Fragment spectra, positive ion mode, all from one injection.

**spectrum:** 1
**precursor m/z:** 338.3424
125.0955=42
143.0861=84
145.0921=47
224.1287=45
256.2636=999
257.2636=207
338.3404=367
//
Tentative composition C22H44NO+. (p = 0.54). tR 8.9 min.
Peaks:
  338.3404 C22H44NO+ precursor
  256.2636 C16H34NO+ (loss of C6H10)
  125.0955 C8H13O+

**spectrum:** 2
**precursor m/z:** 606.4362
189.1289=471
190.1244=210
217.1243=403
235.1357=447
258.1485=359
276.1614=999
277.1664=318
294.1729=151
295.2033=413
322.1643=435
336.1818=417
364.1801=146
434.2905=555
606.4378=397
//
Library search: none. Candidate ion formulas, none certain: C32H64NO7S+ (88% of fragment height). tR 8.6 min.

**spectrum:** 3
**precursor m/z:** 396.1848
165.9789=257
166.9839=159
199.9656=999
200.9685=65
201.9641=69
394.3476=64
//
Tentative composition C21H34NS3+. A better scan would help confirm this. Some main peaks are unassigned, so the spectrum may be mixed. tR 9.1 min.

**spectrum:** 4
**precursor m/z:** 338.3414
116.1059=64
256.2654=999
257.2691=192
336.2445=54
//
The ion is C22H44NO+. A better scan would help confirm this. tR 9.0 min.

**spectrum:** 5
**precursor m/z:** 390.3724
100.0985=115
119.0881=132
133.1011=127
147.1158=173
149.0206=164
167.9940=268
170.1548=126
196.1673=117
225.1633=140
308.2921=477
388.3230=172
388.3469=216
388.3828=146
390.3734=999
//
Tentative composition C26H48NO+. A better scan would help confirm this. tR 8.7 min.

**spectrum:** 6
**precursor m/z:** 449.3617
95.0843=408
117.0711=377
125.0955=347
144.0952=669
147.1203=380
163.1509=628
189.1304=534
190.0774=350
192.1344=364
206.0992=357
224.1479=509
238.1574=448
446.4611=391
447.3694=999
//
Tentative composition C26H50NaO4+. This ion alone may not settle the call. Some main peaks are unassigned, so the spectrum may be mixed. tR 9.2 min.

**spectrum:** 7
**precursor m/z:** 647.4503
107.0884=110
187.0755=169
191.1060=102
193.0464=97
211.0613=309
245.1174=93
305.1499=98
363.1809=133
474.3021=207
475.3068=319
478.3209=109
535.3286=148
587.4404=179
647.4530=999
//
Tentative composition C36H64NaO8+. A better scan would help confirm this. tR 9.5 min.

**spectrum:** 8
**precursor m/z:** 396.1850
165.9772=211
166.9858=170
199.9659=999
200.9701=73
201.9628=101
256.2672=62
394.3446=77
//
Tentative composition C21H34NS3+. A better scan would help confirm this. Some main peaks are unassigned, so the spectrum may be mixed. tR 9.2 min.

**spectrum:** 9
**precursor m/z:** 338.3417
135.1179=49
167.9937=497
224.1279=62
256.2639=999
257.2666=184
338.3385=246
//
Likely formula C22H43NO ([M+H]+, ion C22H44NO+). (p = 0.83). tR 9.0 min.
Peaks:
  338.3385 C22H44NO+ precursor
  256.2639 C16H34NO+ (loss of C6H10)

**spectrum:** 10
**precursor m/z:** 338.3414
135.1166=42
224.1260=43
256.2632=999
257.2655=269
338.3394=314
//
Likely formula C22H43NO ([M+H]+, ion C22H44NO+). A better scan would help confirm this. (p = 0.87). tR 8.9 min.
Ranked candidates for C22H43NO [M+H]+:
  N-cyclohexylhexadecanamide, CCCCCCCCCCCCCCCC(=O)NC1CCCCC1 0.31
  other 0.69
Peaks:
  338.3394 C22H44NO+ precursor
  256.2632 C16H34NO+ (loss of C6H10)
  135.1166 C10H15+

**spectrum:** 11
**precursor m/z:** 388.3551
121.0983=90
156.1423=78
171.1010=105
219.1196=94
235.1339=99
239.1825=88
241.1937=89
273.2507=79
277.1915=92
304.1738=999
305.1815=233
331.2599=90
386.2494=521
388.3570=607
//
Tentative composition C26H46NO+. A better scan would help confirm this. Some main peaks are unassigned, so the spectrum may be mixed. tR 8.8 min.

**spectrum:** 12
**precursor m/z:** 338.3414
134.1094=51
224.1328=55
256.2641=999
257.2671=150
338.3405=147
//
Likely formula C22H43NO ([M+H]+, ion C22H44NO+). (p = 0.88). tR 9.0 min.
Ranked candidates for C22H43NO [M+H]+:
  N-cyclohexylhexadecanamide, CCCCCCCCCCCCCCCC(=O)NC1CCCCC1 0.30
  other 0.70
Peaks:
  338.3405 C22H44NO+ precursor
  256.2641 C16H34NO+ (loss of C6H10)

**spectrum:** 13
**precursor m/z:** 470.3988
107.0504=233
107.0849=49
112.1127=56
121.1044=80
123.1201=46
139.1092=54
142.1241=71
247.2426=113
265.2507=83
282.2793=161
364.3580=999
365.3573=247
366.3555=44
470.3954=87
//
Tentative composition C31H52NO2+. (p = 0.54). tR 9.1 min.
Peaks:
  470.3954 C31H52NO2+ precursor
  364.3580 C24H46NO+
  282.2793 C18H36NO+
  265.2507 C18H33O+
  247.2426 C18H31+
  112.1127 C7H14N+
  107.0849 C8H11+

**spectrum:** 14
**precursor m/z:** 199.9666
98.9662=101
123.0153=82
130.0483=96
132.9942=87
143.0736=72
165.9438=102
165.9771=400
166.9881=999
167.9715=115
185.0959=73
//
The ion is C7H6NS3+. A better scan would help confirm this. Some main peaks are unassigned, so the spectrum may be mixed. tR 8.6 min.

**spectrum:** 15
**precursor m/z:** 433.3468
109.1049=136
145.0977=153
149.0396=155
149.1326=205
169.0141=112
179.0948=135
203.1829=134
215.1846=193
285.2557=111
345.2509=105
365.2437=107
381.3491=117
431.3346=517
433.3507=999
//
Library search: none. No confident formula. By mass alone: 149.1326 C11H17+. tR 8.9 min.

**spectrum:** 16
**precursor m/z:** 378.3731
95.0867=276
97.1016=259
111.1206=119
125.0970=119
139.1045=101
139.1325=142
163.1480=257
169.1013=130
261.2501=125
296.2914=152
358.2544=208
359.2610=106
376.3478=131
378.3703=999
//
Tentative composition C25H48NO+. tR 8.6 min.

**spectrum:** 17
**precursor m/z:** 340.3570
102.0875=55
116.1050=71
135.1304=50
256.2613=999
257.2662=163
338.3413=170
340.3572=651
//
Likely formula C22H45NO ([M+H]+, ion C22H46NO+). A better scan would help confirm this. (p = 0.75). tR 9.1 min.
Ranked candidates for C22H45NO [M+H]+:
  N-hexylhexadecanamide, CCCCCCCCCCCCCCCC(=O)NCCCCCC 0.37
  other 0.63
Peaks:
  340.3572 C22H46NO+ precursor
  256.2613 C16H34NO+ (loss of C6H12)

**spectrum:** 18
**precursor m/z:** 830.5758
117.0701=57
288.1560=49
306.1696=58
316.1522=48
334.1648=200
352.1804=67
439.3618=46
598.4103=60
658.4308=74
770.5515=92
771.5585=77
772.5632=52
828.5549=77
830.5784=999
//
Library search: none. No confident formula. Neutral losses: C2H4O2 to 770.5515. By mass alone: 117.0701 C9H9+. tR 9.4 min.

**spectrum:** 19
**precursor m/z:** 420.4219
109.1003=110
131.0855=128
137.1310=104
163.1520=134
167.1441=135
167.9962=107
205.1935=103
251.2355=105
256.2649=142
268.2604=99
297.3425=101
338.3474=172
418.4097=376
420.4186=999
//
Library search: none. No confident formula. By mass alone: 167.1441 C11H19O+, 131.0855 C10H11+. tR 9.4 min.

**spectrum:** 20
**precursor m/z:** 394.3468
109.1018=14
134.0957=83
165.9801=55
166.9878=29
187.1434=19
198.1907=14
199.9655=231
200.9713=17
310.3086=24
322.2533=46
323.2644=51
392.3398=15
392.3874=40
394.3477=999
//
Tentative composition C28H44N+. tR 9.1 min.

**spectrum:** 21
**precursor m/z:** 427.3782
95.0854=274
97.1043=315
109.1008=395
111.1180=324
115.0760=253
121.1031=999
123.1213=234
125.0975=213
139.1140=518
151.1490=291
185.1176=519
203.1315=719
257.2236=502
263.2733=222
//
Tentative composition C26H51O4+. Some main peaks are unassigned, so the spectrum may be mixed. tR 9.2 min.

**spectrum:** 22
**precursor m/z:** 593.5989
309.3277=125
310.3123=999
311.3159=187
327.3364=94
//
Likely CCCCCCCCCCCCCCCCCC(=O)NCCNC(=O)CCCCCCCCCCCCCCCCC or a close isomer (C38H76N2O2, [M+H]+). Class: Fatty Acyls. (p = 0.73). tR 9.5 min.
Ranked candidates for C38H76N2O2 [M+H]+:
  CCCCCCCCCCCCCCCCCC(=O)NCCNC(=O)CCCCCCCCCCCCCCCCC 0.73
  other 0.27
Peaks:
  327.3364 C20H43N2O+
  310.3123 C20H40NO+
  309.3277 C20H41N2+

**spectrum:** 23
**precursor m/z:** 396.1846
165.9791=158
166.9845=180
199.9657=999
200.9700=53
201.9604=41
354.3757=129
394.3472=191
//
Tentative composition C21H34NS3+. A better scan would help confirm this. Some main peaks are unassigned, so the spectrum may be mixed. tR 9.1 min.

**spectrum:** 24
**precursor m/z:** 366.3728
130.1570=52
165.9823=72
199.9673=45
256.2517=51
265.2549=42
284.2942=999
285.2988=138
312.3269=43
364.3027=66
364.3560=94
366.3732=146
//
Likely N-cyclohexyloctadecanamide, CCCCCCCCCCCCCCCCCC(=O)NC1CCCCC1 or a close isomer (C24H47NO, [M+H]+). A better scan would help confirm this. (p = 0.73). tR 9.4 min.
Ranked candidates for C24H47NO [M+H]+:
  N-cyclohexyloctadecanamide, CCCCCCCCCCCCCCCCCC(=O)NC1CCCCC1 0.73
  other 0.27
Peaks:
  366.3732 C24H48NO+ precursor
  312.3269 C20H42NO+ (loss of C4H6)
  284.2942 C18H38NO+ (loss of C6H10)

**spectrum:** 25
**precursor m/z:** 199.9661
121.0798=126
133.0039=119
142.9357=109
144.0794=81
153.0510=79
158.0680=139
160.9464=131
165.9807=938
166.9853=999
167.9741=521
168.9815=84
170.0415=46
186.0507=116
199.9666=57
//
Tentative composition C7H6NS3+. A better scan would help confirm this. Some main peaks are unassigned, so the spectrum may be mixed. tR 8.6 min.

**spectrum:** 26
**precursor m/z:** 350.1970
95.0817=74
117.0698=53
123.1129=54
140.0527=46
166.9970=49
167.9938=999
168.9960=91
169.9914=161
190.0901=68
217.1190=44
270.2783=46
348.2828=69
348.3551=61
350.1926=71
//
Likely formula C20H31NS2 ([M+H]+, ion C20H32NS2+). Class: Benzothiazoles. A better scan would help confirm this. (p = 0.82). tR 9.0 min.
Ranked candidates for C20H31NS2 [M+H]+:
  CCCCCCCCCCCCCSc1nc2ccccc2s1 (in silico) 0.12
  other 0.88
Peaks:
  350.1926 C20H32NS2+ precursor
  167.9938 C7H6NS2+
  166.9970 C8H7S2+
  140.0527 C7H10NS+
  117.0698 C9H9+

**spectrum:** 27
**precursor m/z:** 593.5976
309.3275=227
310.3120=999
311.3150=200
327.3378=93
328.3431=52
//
Likely CCCCCCCCCCCCCCCCCC(=O)NCCNC(=O)CCCCCCCCCCCCCCCCC or a close isomer (C38H76N2O2, [M+H]+). Class: Fatty Acyls. (p = 0.74). tR 9.5 min.
Ranked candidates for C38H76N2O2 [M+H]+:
  CCCCCCCCCCCCCCCCCC(=O)NCCNC(=O)CCCCCCCCCCCCCCCCC 0.74
  other 0.26
Peaks:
  327.3378 C20H43N2O+
  310.3120 C20H40NO+
  309.3275 C20H41N2+

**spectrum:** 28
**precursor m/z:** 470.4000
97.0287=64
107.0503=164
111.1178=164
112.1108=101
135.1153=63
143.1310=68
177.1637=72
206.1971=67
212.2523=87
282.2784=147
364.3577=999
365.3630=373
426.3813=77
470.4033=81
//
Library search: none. Candidate ion formulas, none certain: C31H52NO2+ (68% of fragment height). The first would be C31H51NO2 as [M+H]+. If C31H52NO2+: fragments: 364.3577 C24H46NO+, 282.2784 C18H36NO+, 177.1637 C13H21+, 135.1153 C10H15+, 112.1108 C7H14N+, 111.1178 C8H15+, 97.0287 C5H5O2+. tR 9.1 min.

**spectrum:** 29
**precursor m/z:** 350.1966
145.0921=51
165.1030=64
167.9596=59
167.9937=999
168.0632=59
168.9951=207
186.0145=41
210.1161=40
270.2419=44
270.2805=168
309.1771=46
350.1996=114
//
Likely formula C20H31NS2 ([M+H]+, ion C20H32NS2+). Class: Benzothiazoles. A better scan would help confirm this. (p = 0.82). tR 9.1 min.
Ranked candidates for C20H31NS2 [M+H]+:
  CCCCCCCCCCCCCSc1nc2ccccc2s1 (in silico) 0.12
  other 0.88
Peaks:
  350.1996 C20H32NS2+ precursor
  167.9937 C7H6NS2+

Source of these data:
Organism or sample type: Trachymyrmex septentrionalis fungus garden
MS platform: maXis
Run details: method: C18 UHPLC, maXis Q-TOF ESI; material: fungus garden; extract: DCM:MeOH 2:1
Title: 20180213 NSF FGA metadata MassIVE
Accession: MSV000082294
